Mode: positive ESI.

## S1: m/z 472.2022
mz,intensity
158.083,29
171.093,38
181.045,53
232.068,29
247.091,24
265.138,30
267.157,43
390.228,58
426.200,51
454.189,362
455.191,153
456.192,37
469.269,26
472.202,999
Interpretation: Losses from the precursor: H2O to 454.189, CH2O2 to 426.200. No confident formula. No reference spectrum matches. Retention time: 3.2 min.

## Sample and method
Species: Homo sapiens
MS platform: maXis
Preparation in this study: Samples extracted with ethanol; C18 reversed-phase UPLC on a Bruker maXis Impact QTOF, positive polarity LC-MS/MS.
Method: C18 RP-UPLC maXis Impact positive mode
Clinical group: healthy late preterm infant
Material: skin swab
